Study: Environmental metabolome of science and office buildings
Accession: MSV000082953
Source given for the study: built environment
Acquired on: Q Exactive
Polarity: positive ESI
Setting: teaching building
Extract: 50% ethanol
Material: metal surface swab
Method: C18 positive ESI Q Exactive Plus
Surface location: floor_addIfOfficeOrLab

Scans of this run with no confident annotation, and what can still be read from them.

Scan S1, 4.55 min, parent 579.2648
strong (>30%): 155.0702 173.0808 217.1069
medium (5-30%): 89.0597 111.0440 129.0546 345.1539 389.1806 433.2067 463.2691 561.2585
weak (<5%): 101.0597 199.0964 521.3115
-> Likely formula C26H42O14 ([M+H]+, ion C26H43O14+). Confidence 0.71.
Chance of each structure for C26H42O14 [M+H]+: O=C(O)CCCCC(=O)OCCOCCOC(=O)CCCCC(=O)OCCOCCOC(=O)CCCCC(=O)O (in silico): 0.18; none of these: 0.82
Peak formulas, by exact mass: 433.2067 C20H33O10+ (loss of C6H10O4); 389.1806 C18H29O9+ (loss of C8H14O5); 345.1539 C16H25O8+; 217.1069 C10H17O5+; 199.0964 C10H15O4+; 173.0808 C8H13O4+; 155.0702 C8H11O3+; 129.0546 C6H9O3+; 111.0440 C6H7O2+; 101.0597 C5H9O2+; 89.0597 C4H9O2+

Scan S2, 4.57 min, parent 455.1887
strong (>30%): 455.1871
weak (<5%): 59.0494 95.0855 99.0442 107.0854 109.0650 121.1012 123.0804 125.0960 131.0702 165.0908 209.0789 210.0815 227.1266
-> Low-mass fragments fit 131.0702 C6H11O3+, 125.0960 C8H13O+, 123.0804 C8H11O+, 121.1012 C9H13+, 109.0650 C7H9O+, 107.0854 C8H11+, 99.0442 C5H7O2+, 95.0855 C7H11+, 59.0494 C3H7O+. Candidate ion formulas, none certain: C20H32NaO10+ 0.32. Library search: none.

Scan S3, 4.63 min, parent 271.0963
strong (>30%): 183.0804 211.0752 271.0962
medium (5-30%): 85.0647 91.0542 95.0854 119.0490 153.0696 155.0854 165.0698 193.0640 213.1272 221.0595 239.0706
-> Likely formula C16H14O4 ([M+H]+, ion C16H15O4+). Confidence 0.80.
Chance of each structure for C16H14O4 [M+H]+: COc1cc(C=Cc2ccc(O)c(C=O)c2)ccc1O: 0.06; COc1cc(C=Cc2ccc(O)cc2)cc(C=O)c1O (in silico): 0.05; none of these: 0.89
Peak formulas, by exact mass: 271.0962 C16H15O4+ (precursor); 239.0706 C15H11O3+ (loss of CH4O); 221.0595 C15H9O2+ (loss of CH6O2); 211.0752 C14H11O2+ (loss of C2H4O2); 193.0640 C14H9O+ (loss of C2H6O3); 183.0804 C13H11O+ (loss of C3H4O3); 165.0698 C13H9+ (loss of C3H6O4); 155.0854 C12H11+ (loss of C4H4O4); 153.0696 C12H9+ (loss of C4H6O4); 119.0490 C8H7O+ (loss of C8H8O3); 91.0542 C7H7+ (loss of C9H8O4); 85.0647 C5H9O+ (loss of C11H6O3)

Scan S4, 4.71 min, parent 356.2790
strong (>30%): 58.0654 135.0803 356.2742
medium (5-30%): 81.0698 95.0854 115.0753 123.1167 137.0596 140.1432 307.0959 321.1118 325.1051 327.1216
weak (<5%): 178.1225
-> Candidate ion formulas, none certain: C20H38NO4+ 0.67. If C20H38NO4+: main product ions: 178.1225 C11H16NO+, 137.0596 C8H9O2+, 135.0803 C9H11O+, 123.1167 C9H15+, 115.0753 C6H11O2+, 95.0854 C7H11+, 81.0698 C6H9+. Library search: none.

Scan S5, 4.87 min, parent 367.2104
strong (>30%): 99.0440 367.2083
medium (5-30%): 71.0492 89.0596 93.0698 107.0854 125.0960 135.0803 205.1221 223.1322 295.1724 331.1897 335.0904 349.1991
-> Neutral losses: H2O to 349.1991, 2 H2O to 331.1897. Low-mass fragments fit 135.0803 C9H11O+, 125.0960 C8H13O+, 107.0854 C8H11+, 99.0440 C5H7O2+, 93.0698 C7H9+, 89.0596 C4H9O2+, 71.0492 C4H7O+. Commonly read as 89.0596 (polyethylene glycol unit), though other structures fit. No formula scored well. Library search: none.

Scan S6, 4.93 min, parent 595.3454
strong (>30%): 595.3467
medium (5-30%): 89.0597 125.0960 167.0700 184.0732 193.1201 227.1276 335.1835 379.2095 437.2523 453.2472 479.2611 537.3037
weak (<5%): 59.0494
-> Likely formula C30H52O10 ([M+Na]+, ion C30H52NaO10+). A better scan would help confirm this. Confidence 0.72.
Peak formulas, by exact mass: 595.3467 C30H52NaO10+ (precursor); 479.2611 C24H40NaO8+ (loss of C6H12O2); 379.2095 C19H32NaO6+; 335.1835 C17H28NaO5+; 227.1276 C12H19O4+; 193.1201 C10H18NaO2+; 184.0732 C9H12O4+•; 167.0700 C9H11O3+; 125.0960 C8H13O+; 89.0597 C4H9O2+; 59.0494 C3H7O+

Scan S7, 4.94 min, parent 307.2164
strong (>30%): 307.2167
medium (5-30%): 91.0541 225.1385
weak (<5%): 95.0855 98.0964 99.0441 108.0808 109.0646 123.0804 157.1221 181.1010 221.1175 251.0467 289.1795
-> Likely formula C21H26N2 ([M+H]+, ion C21H27N2+). A better scan would help confirm this. Confidence 0.89.
Peak formulas, by exact mass: 307.2167 C21H27N2+ (precursor); 225.1385 C15H17N2+ (loss of C6H10); 181.1010 C14H13+ (loss of C7H14N2); 108.0808 C7H10N+ (loss of C14H17N); 98.0964 C6H12N+; 95.0855 C7H11+; 91.0541 C7H7+

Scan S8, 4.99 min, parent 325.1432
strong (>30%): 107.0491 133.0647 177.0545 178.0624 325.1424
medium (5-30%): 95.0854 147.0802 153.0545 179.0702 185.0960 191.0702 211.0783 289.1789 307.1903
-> Composition C20H21O4+; not identified further. A better scan would help confirm this. Confidence 0.95.
Peak formulas, by exact mass: 325.1424 C20H21O4+ (precursor); 191.0702 C11H11O3+ (loss of C9H10O); 185.0960 C13H13O+ (loss of C7H8O3); 179.0702 C10H11O3+ (loss of C10H10O); 178.0624 C10H10O3+•; 177.0545 C10H9O3+ (loss of C10H12O); 153.0545 C8H9O3+ (loss of C12H12O); 147.0802 C10H11O+ (loss of C10H10O3); 133.0647 C9H9O+ (loss of C11H12O3); 107.0491 C7H7O+; 95.0854 C7H11+

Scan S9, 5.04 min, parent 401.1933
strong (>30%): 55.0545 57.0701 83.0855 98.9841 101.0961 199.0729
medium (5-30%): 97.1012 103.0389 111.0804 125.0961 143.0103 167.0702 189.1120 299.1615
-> Ion formula probably C21H30NaO6+. This ion alone may not settle the call. Confidence 0.51.
Peak formulas, by exact mass: 299.1615 C17H24NaO3+ (loss of C4H6O3); 199.0729 C11H12NaO2+; 189.1120 C9H17O4+; 167.0702 C9H11O3+; 143.0103 C7H4NaO2+; 125.0961 C8H13O+; 111.0804 C7H11O+; 103.0389 C4H7O3+; 101.0961 C6H13O+; 97.1012 C7H13+; 83.0855 C6H11+; 57.0701 C4H9+; 55.0545 C4H7+

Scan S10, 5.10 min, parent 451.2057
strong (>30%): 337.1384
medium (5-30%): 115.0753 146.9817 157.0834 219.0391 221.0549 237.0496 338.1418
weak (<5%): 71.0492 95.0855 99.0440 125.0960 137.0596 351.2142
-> Ion formula probably C18H37NaO9P+. A better scan would help confirm this. Confidence 0.62.
Peak formulas, by exact mass: 337.1384 C12H27NaO7P+ (loss of C6H10O2); 237.0496 C6H15NaO6P+; 221.0549 C6H15NaO5P+; 219.0391 C6H13NaO5P+; 157.0834 C6H14NaO3+; 146.9817 C2H5NaO4P+; 137.0596 C8H9O2+; 115.0753 C6H11O2+

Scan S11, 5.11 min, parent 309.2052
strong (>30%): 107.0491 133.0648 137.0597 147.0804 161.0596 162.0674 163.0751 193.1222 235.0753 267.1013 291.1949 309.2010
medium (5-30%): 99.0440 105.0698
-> Composition C18H29O4+; not identified further. A better scan would help confirm this. Confidence 0.94.
Peak formulas, by exact mass: 291.1949 C18H27O3+ (loss of H2O); 193.1222 C12H17O2+ (loss of C6H12O2); 163.0751 C10H11O2+ (loss of C8H18O2); 162.0674 C10H10O2+•; 161.0596 C10H9O2+ (loss of C8H20O2); 147.0804 C10H11O+ (loss of C8H18O3); 137.0597 C8H9O2+ (loss of C10H20O2); 133.0648 C9H9O+ (loss of C9H20O3); 107.0491 C7H7O+; 105.0698 C8H9+; 99.0440 C5H7O2+

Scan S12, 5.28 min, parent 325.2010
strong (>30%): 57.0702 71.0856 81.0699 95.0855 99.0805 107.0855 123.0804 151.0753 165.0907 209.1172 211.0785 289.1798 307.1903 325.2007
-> A weak lead: FA 18:4;O3, C18H28O5, [M+H]+. Confidence 0.56.
Peak formulas, by exact mass: 325.2007 C18H29O5+ (precursor); 307.1903 C18H27O4+ (loss of H2O); 289.1798 C18H25O3+ (loss of 2 H2O); 209.1172 C12H17O3+ (loss of C6H12O2); 165.0907 C10H13O2+ (loss of C8H16O3); 151.0753 C9H11O2+ (loss of C9H18O3); 123.0804 C8H11O+; 107.0855 C8H11+; 99.0805 C6H11O+; 95.0855 C7H11+; 81.0699 C6H9+; 71.0856 C5H11+; 57.0702 C4H9+

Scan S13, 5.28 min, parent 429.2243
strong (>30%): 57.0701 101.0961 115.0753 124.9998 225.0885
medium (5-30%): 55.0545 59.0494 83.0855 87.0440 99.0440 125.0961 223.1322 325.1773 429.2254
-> Tentatively 4-[2-[bis(2-butoxyethoxy)phosphoryloxy]ethoxy]butanoic acid, CCCCOCCOP(=O)(OCCOCCCC)OCCOCCCC(=O)O or a related isomer (C18H37O9P, [M+H]+). Confidence 0.50.
Chance of each structure for C18H37O9P [M+H]+: 4-[2-[bis(2-butoxyethoxy)phosphoryloxy]ethoxy]butanoic acid, CCCCOCCOP(=O)(OCCOCCCC)OCCOCCCC(=O)O: 0.40; none of these: 0.60
Peak formulas, by exact mass: 429.2254 C18H38O9P+ (precursor); 325.1773 C14H30O6P+ (loss of C4H8O3); 225.0885 C8H18O5P+; 223.1322 C13H19O3+; 125.0961 C8H13O+; 124.9998 C2H6O4P+; 115.0753 C6H11O2+; 101.0961 C6H13O+; 99.0440 C5H7O2+; 87.0440 C4H7O2+; 83.0855 C6H11+; 59.0494 C3H7O+; 57.0701 C4H9+; 55.0545 C4H7+

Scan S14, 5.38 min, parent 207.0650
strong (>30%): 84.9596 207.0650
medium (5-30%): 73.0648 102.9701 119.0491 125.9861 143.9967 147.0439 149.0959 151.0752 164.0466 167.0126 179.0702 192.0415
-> Ion formula probably C11H11O4+.

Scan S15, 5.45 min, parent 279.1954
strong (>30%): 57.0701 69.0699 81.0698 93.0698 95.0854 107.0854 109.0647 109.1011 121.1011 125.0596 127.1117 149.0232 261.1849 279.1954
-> Likely formula C17H26O3 ([M+H]+, ion C17H27O3+). Confidence 0.76.
Peak formulas, by exact mass: 279.1954 C17H27O3+ (precursor); 261.1849 C17H25O2+ (loss of H2O); 127.1117 C8H15O+ (loss of C9H12O2); 125.0596 C7H9O2+ (loss of C10H18O); 121.1011 C9H13+ (loss of C8H14O3); 109.1011 C8H13+ (loss of C9H14O3); 109.0647 C7H9O+ (loss of C10H18O2); 107.0854 C8H11+ (loss of C9H16O3); 95.0854 C7H11+ (loss of C10H16O3); 93.0698 C7H9+ (loss of C10H18O3); 81.0698 C6H9+ (loss of C11H18O3); 69.0699 C5H9+; 57.0701 C4H9+

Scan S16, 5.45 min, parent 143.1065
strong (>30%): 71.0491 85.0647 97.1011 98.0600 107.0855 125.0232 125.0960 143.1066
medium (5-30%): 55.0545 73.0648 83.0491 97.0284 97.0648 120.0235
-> Neutral losses: H2O to 125.0960, 2 H2O to 107.0855, CH2O2 to 97.1011, C2H6O to 97.0648. Low-mass fragments fit 125.0960 C8H13O+, 98.0600 C5H8NO+, 97.1011 C7H13+, 97.0648 C6H9O+, 85.0647 C5H9O+, 83.0491 C5H7O+, 73.0648 C4H9O+, 71.0491 C4H7O+, 55.0545 C4H7+. No formula scored well. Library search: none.

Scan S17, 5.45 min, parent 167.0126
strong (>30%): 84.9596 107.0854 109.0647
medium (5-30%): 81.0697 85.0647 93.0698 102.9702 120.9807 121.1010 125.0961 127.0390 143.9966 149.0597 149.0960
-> Probably not a sample metabolite as such: calcium adduct ion, CaC5H7N2O2+. A better scan would help confirm this. Confidence 0.87.

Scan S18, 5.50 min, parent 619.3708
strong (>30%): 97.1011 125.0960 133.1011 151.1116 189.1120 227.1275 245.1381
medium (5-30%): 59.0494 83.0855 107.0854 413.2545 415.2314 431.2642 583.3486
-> Ion formula probably C31H55O12+. This ion alone may not settle the call. Confidence 0.57.
Peak formulas, by exact mass: 583.3486 C31H51O10+ (loss of 2 H2O); 431.2642 C22H39O8+ (loss of C9H16O4); 415.2314 C21H35O8+; 413.2545 C22H37O7+; 245.1381 C12H21O5+; 227.1275 C12H19O4+; 189.1120 C9H17O4+; 151.1116 C10H15O+; 133.1011 C10H13+; 125.0960 C8H13O+; 107.0854 C8H11+; 97.1011 C7H13+; 83.0855 C6H11+; 59.0494 C3H7O+

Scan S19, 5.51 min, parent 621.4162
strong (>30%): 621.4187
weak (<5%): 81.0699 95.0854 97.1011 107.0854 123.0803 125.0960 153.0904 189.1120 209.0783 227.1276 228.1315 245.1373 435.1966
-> [M+Na]+ of C30H62O11; best candidate, uncertain: PPG (10), CC(O)COC(C)COC(C)COC(C)COC(C)COC(C)COC(C)COC(C)COC(C)COC(C)CO. This ion alone may not settle the call. Confidence 0.53.
Peak formulas, by exact mass: 621.4187 C30H62NaO11+ (precursor); 245.1373 C12H21O5+; 227.1276 C12H19O4+; 189.1120 C9H17O4+; 153.0904 C9H13O2+; 125.0960 C8H13O+; 123.0803 C8H11O+; 107.0854 C8H11+; 97.1011 C7H13+; 95.0854 C7H11+; 81.0699 C6H9+

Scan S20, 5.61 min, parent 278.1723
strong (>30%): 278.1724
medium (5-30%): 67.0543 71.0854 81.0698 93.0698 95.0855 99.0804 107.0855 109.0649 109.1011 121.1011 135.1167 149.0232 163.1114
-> Likely formula C14H25NO3 ([M+Na]+, ion C14H25NNaO3+). This ion alone may not settle the call. Confidence 0.81.
Peak formulas, by exact mass: 278.1724 C14H25NNaO3+ (precursor); 163.1114 C11H15O+ (loss of C3H10NNaO2); 135.1167 C10H15+ (loss of C4H10NNaO3); 121.1011 C9H13+ (loss of C5H12NNaO3); 109.1011 C8H13+ (loss of C6H12NNaO3); 109.0649 C7H9O+ (loss of C7H16NNaO2); 107.0855 C8H11+ (loss of C6H14NNaO3); 99.0804 C6H11O+ (loss of C8H14NNaO2); 95.0855 C7H11+ (loss of C7H14NNaO3); 93.0698 C7H9+ (loss of C7H16NNaO3); 81.0698 C6H9+ (loss of C8H16NNaO3); 71.0854 C5H11+; 67.0543 C5H7+

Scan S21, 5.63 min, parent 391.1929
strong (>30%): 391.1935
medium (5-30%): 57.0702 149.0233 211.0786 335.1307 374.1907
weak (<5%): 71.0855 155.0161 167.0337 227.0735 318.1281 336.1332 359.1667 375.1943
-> Neutral losses: CH4O to 359.1667, C4H8 to 335.1307. Low-mass fragments fit 71.0855 C5H11+, 57.0702 C4H9+. Candidate ion formulas, none certain: C22H31O4S+ 0.09. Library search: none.

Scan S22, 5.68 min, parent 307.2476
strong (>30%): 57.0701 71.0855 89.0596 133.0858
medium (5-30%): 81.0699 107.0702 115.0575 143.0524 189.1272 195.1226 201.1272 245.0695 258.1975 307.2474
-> Tentatively CCCCCCCCOCCOCCOCCOCCO or a related isomer (C16H34O5, [M+H]+). Likely class: Organooxygen compounds. Confidence 0.50.
Chance of each structure for C16H34O5 [M+H]+: CCCCCCCCOCCOCCOCCOCCO: 0.43; 2-[2-[2-[2-(3-methylheptoxy)ethoxy]ethoxy]ethoxy]ethanol, CCCCC(C)CCOCCOCCOCCOCCO: 0.03; 2-[2-[2-[2-(2-methylheptoxy)ethoxy]ethoxy]ethoxy]ethanol, CCCCCC(C)COCCOCCOCCOCCO: 0.03; none of these: 0.51
Peak formulas, by exact mass: 307.2474 C16H35O5+ (precursor); 195.1226 C8H19O5+ (loss of C8H16); 133.0858 C6H13O3+ (loss of C10H22O2); 107.0702 C4H11O3+; 89.0596 C4H9O2+; 81.0699 C6H9+; 71.0855 C5H11+; 57.0701 C4H9+

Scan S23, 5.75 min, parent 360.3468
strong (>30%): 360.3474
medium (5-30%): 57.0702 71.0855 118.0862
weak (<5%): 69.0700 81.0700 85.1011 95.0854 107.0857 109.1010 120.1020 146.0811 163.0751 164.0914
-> Ion formula probably C21H46NO3+. Confidence 0.78.
Peak formulas, by exact mass: 360.3474 C21H46NO3+ (precursor); 120.1020 C5H14NO2+; 118.0862 C5H12NO2+; 109.1010 C8H13+; 107.0857 C8H11+; 95.0854 C7H11+; 85.1011 C6H13+; 81.0700 C6H9+; 71.0855 C5H11+; 69.0700 C5H9+; 57.0702 C4H9+

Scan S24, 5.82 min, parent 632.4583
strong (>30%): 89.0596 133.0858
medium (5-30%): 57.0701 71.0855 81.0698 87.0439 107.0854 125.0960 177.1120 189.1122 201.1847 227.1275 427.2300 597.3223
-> Likely formula C30H62O12 ([M+NH4]+, ion C30H66NO12+). Confidence 0.74.
Chance of each structure for C30H62O12 [M+NH4]+: CCCCCCCCOCCOCCOCCOCCOCCOCCOCCOCCOCCOCCOCCO: 0.37; none of these: 0.63
Peak formulas, by exact mass: 227.1275 C12H19O4+; 201.1847 C12H25O2+; 189.1122 C9H17O4+; 177.1120 C8H17O4+; 133.0858 C6H13O3+; 125.0960 C8H13O+; 107.0854 C8H11+; 89.0596 C4H9O2+; 87.0439 C4H7O2+; 81.0698 C6H9+; 71.0855 C5H11+; 57.0701 C4H9+

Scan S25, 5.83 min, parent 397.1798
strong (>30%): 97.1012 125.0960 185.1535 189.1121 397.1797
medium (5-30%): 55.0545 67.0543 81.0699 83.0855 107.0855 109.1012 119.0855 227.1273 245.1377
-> Likely formula C22H30O3S ([M+Na]+, ion C22H30NaO3S+). This ion alone may not settle the call. Confidence 0.71.
Peak formulas, by exact mass: 397.1797 C22H30NaO3S+ (precursor); 185.1535 C11H21O2+; 125.0960 C8H13O+; 119.0855 C9H11+; 109.1012 C8H13+; 107.0855 C8H11+; 97.1012 C7H13+; 83.0855 C6H11+; 81.0699 C6H9+; 67.0543 C5H7+; 55.0545 C4H7+

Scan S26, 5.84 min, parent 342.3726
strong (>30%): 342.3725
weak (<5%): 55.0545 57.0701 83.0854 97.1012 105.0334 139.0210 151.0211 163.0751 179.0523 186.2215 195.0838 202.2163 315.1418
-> Composition C22H48NO+; not identified further. A better scan would help confirm this.

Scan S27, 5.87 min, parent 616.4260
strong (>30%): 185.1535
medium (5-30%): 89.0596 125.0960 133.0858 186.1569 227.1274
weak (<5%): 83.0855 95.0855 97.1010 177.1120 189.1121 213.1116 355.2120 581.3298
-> [M+NH4]+ of C29H58O12; best candidate, uncertain: CCCCCCCCC(=O)OCCOCCOCCOCCOCCOCCOCCOCCOCCOCCO. Likely class: Fatty Acyls. Confidence 0.60.
Chance of each structure for C29H58O12 [M+NH4]+: CCCCCCCCC(=O)OCCOCCOCCOCCOCCOCCOCCOCCOCCOCCO: 0.60; none of these: 0.40
Peak formulas, by exact mass: 227.1274 C12H19O4+; 213.1116 C11H17O4+; 185.1535 C11H21O2+; 133.0858 C6H13O3+; 125.0960 C8H13O+; 89.0596 C4H9O2+

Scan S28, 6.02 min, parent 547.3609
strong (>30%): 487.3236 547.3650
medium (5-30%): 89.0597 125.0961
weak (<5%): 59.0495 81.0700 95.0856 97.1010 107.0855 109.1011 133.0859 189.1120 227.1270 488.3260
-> Low-mass fragments fit 133.0859 C6H13O3+, 125.0961 C8H13O+, 109.1011 C8H13+, 107.0855 C8H11+, 97.1010 C7H13+, 95.0856 C7H11+, 89.0597 C4H9O2+, 81.0700 C6H9+, 59.0495 C3H7O+. Commonly read as 89.0597 (polyethylene glycol unit), though other structures fit. No formula scored well. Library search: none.

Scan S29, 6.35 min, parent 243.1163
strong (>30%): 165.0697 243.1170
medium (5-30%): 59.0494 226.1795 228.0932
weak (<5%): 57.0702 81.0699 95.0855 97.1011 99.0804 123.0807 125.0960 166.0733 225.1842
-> Ion formula probably C19H15+. Confidence 0.86.
Peak formulas, by exact mass: 243.1170 C19H15+ (precursor); 228.0932 C18H12+•; 165.0697 C13H9+ (loss of C6H6)
